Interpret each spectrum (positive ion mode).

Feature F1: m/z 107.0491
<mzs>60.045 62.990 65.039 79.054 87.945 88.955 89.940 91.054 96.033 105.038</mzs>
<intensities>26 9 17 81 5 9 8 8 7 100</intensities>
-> Composition C7H7O+; not identified further. CE 35.

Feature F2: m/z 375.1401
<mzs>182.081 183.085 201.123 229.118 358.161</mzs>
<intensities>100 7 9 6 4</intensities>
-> Tentatively COc1cc(NC(C)=O)ccc1OC1OC(C(=O)O)C(O)C(O)C1O or a related isomer (C15H19NO9, [M+NH4]+). Likely class: Organooxygen compounds. CE 35.
Structure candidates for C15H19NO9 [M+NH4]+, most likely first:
- COc1cc(NC(C)=O)ccc1OC1OC(C(=O)O)C(O)C(O)C1O 0.60
- COc1ccc(NC(C)=O)cc1OC1OC(C(=O)O)C(O)C(O)C1O (in silico) 0.05
- not listed 0.35
Annotated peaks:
- 182.081 C9H12NO3+ loss of C6H11NO6
- 201.123 C9H17N2O3+ loss of C6H6O6
- 229.118 C10H17N2O4+ loss of C5H6O5

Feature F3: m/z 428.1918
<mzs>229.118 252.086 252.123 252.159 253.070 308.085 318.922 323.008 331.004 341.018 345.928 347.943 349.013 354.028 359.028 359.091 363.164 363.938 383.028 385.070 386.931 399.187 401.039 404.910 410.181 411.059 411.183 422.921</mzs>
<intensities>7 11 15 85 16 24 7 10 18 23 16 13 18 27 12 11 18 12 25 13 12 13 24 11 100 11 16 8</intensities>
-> Tentative composition C20H30NO9+. Some main peaks are unassigned, so the spectrum may be mixed. CE 35.

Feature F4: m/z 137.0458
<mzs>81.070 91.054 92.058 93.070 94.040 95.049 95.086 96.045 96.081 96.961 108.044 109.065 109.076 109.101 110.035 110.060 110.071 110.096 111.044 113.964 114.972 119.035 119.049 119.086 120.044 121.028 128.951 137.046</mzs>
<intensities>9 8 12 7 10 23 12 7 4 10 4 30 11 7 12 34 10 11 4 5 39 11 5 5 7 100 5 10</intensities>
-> Tentative composition C5H5N4O+. Some main peaks are unassigned, so the spectrum may be mixed. CE 35.

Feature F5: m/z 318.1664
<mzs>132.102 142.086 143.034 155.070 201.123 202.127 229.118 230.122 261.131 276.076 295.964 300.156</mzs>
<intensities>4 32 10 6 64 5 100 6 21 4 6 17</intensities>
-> Tentative composition C13H24N3O6+. CE 35.
Annotated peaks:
- 132.102 C6H14NO2+ loss of C7H10N2O4
- 142.086 C7H12NO2+ loss of C6H12N2O4
- 143.034 C6H7O4+ loss of C7H17N3O2
- 155.070 C8H11O3+ loss of C5H13N3O3
- 201.123 C9H17N2O3+ loss of C4H7NO3
- 229.118 C10H17N2O4+ loss of C3H7NO2
- 300.156 C13H22N3O5+ loss of H2O

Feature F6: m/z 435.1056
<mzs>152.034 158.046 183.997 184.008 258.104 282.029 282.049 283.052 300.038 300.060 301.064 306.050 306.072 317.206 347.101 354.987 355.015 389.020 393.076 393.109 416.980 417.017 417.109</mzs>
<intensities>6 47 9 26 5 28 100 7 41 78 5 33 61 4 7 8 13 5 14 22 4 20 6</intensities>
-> Ion C15H20N6NaO6S+, likely [M+Na]+ of C15H20N6O6S; structure open. A better scan would help confirm this. CE 35.
Structure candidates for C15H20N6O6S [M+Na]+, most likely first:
- CC(=O)NC(CSCC1OC(n2cnc3c(N)ncnc32)C(O)C1O)C(=O)O (in silico) 0.11
- not listed 0.89
Annotated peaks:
- 152.034 C7H6NO3+

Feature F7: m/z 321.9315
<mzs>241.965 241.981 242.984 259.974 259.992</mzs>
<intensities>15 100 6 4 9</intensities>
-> Likely inorganic or metal-containing ion. CE 35.

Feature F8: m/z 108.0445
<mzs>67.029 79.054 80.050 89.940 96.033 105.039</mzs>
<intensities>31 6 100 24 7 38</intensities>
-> Tentative composition C6H6NO+. CE 35.
Structure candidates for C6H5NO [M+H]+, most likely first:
- Pyridine-3-carbaldehyde, O=Cc1cccnc1 0.41
- not listed 0.59
Annotated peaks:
- 80.050 C5H6N+ loss of CO

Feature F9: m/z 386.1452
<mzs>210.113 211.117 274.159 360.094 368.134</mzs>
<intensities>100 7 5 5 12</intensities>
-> Tentative composition C17H24NO9+. CE 35.
Annotated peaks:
- 210.113 C11H16NO3+ loss of C6H8O6
- 368.134 C17H22NO8+ loss of H2O

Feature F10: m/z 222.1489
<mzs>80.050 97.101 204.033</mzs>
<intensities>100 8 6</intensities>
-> [M]+ of C13H20NO2; best candidate, uncertain: 8-pyridin-1-ium-1-yloctanoic acid, O=C(O)CCCCCCC[n+]1ccccc1. CE 35.
Structure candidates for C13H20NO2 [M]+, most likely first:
- 8-pyridin-1-ium-1-yloctanoic acid, O=C(O)CCCCCCC[n+]1ccccc1 0.63
- not listed 0.37
Annotated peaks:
- 80.050 C5H6N+ loss of C8H14O2
- 97.101 C7H13+ loss of C6H7NO2

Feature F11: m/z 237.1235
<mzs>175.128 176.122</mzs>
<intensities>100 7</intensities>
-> Tentative composition C12H17N2O3+. Some main peaks are unassigned, so the spectrum may be mixed. CE 35.

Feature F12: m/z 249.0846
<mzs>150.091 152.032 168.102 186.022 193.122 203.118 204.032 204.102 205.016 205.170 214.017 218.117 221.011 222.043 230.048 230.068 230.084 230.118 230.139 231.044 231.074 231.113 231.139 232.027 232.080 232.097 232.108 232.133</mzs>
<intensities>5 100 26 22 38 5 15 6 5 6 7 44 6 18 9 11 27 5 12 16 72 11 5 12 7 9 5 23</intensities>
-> Tentative composition C10H14N2NaO4+. Some main peaks are unassigned, so the spectrum may be mixed. CE 35.

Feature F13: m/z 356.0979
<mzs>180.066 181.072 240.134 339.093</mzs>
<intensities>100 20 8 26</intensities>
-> Tentative composition C15H18NO9+. Likely class: Organooxygen compounds. CE 35.
Annotated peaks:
- 180.066 C9H10NO3+ loss of C6H8O6
- 181.072 C6H13O6+ loss of C9H5NO3

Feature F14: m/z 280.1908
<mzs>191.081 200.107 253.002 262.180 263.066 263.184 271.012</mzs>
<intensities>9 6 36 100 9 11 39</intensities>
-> Tentative composition C16H26NO3+. CE 35.
Structure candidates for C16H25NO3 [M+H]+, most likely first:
- CC1CC2CC(=O)C3CCC[N+]4([O-])CCCC2(O)C34C1 0.12
- not listed 0.88
Annotated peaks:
- 200.107 C13H14NO+ loss of C3H12O2
- 262.180 C16H24NO2+ loss of H2O

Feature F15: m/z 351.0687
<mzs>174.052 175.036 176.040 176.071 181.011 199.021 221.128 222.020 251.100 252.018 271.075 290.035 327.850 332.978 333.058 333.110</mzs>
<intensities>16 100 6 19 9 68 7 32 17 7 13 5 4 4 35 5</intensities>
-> Ion C14H16NaO9+, likely [M+Na]+ of C14H16O9; structure open. Likely class: Organooxygen compounds. CE 35.
Annotated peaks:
- 175.036 C8H8NaO3+ loss of C6H8O6
- 181.011 C6H6NaO5+ loss of C8H10O4
- 199.021 C6H8NaO6+ loss of C8H8O3
- 333.058 C14H14NaO8+ loss of H2O

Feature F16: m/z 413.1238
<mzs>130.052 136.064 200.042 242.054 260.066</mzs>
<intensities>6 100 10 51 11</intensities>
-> Ion C15H21N6O6S+, likely [M+H]+ of C15H20N6O6S; structure open. Likely class: 5'-deoxyribonucleosides. A better scan would help confirm this. CE 35.
Structure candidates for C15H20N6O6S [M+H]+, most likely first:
- CC(=O)NC(CSCC1OC(n2cnc3c(N)ncnc32)C(O)C1O)C(=O)O (in silico) 0.20
- not listed 0.80
Annotated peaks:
- 200.042 C5H6N5O4+

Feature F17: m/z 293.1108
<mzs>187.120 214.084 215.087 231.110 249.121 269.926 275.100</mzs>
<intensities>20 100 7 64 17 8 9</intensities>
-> Ion C12H18N2NaO5+, likely [M+Na]+ of C12H18N2O5; structure open. CE 35.
Structure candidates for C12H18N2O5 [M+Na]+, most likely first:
- NC(CCCCn1c(CO)ccc1C(=O)O)C(=O)O (in silico) 0.14
- not listed 0.86
Annotated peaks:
- 187.120 C10H16N2Na+ loss of C2H2O5
- 214.084 C11H13NNaO2+ loss of CH5NO3
- 231.110 C11H16N2NaO2+ loss of CH2O3
- 249.121 C11H18N2NaO3+ loss of CO2
- 275.100 C12H16N2NaO4+ loss of H2O

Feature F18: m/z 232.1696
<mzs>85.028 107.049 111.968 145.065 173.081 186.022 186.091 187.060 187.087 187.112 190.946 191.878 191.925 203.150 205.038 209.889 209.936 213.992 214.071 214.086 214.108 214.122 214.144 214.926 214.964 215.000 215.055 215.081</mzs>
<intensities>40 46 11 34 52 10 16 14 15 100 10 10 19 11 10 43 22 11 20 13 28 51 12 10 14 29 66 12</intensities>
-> [M+H-H2O]+ of C15H23NO2; best candidate, uncertain: Ciramadol, CN(C)C(c1cccc(O)c1)C1CCCCC1O. Some main peaks are unassigned, so the spectrum may be mixed. CE 35.

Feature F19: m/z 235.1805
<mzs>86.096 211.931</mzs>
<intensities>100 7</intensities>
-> Ion C14H23N2O+, likely [M+H]+ of C14H22N2O; structure open. CE 35.
Annotated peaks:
- 86.096 C5H12N+ loss of C9H11NO
